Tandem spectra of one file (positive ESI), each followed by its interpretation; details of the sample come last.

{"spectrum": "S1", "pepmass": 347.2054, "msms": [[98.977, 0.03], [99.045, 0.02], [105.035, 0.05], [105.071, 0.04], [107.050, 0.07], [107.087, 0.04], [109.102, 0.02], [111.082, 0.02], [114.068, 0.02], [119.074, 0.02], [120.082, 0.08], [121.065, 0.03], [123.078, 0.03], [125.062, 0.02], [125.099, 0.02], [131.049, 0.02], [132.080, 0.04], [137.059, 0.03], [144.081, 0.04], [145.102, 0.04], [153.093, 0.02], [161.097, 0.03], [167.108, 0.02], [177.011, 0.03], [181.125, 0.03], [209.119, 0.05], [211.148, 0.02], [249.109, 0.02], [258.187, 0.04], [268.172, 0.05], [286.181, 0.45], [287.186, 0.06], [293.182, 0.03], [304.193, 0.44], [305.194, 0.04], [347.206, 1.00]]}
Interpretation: By mass alone: 145.102 C11H13+, 144.081 C10H10N+, 120.082 C8H10N+, 109.102 C8H13+, 105.071 C8H9+. Possible markers: 120.082 (phenylalanine immonium). RT = 218 s

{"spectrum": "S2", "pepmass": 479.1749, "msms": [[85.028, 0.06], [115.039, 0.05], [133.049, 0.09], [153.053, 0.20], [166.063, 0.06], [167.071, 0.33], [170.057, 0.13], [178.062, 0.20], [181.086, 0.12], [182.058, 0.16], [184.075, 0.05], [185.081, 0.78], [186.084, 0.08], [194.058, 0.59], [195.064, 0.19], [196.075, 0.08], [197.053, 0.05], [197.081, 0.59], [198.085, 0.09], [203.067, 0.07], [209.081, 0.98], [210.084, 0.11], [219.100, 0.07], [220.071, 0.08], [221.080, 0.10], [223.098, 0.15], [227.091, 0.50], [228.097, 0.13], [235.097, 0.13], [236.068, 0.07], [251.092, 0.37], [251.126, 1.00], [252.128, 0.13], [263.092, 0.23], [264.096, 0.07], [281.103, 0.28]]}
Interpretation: Composition C20H31O13+; not identified further. Likely class: Organooxygen compounds. Confidence 1.00. RT = 150 s.
Peaks:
- m/z 281.103 C14H17O6+
- m/z 263.092 C14H15O5+
- m/z 251.092 C13H15O5+
- m/z 235.097 C13H15O4+
- m/z 227.091 C11H15O5+
- m/z 223.098 C12H15O4+
- m/z 221.080 C12H13O4+
- m/z 209.081 C11H13O4+
- m/z 197.081 C10H13O4+
- m/z 185.081 C9H13O4+
- m/z 181.086 C10H13O3+
- m/z 167.071 C9H11O3+
- m/z 133.049 C5H9O4+
- m/z 115.039 C5H7O3+
- m/z 85.028 C4H5O2+

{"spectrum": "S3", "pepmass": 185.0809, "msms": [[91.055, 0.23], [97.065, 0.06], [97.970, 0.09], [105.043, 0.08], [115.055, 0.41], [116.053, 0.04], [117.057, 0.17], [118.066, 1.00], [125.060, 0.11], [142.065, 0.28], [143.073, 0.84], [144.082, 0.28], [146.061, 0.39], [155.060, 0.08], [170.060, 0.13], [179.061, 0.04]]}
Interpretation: Best ion formula, uncertain: C9H13O4+. The call may need more than this one scan. Much of the strong signal is not assigned to this ion. RT = 57 s

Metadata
Organism or sample type: Homo sapiens
Instrument: maXis
Preparation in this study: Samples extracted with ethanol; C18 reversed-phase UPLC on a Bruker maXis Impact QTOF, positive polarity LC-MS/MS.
Clinical group: healthy late preterm infant
Method: C18 RP-UPLC maXis Impact positive mode
Material: feces
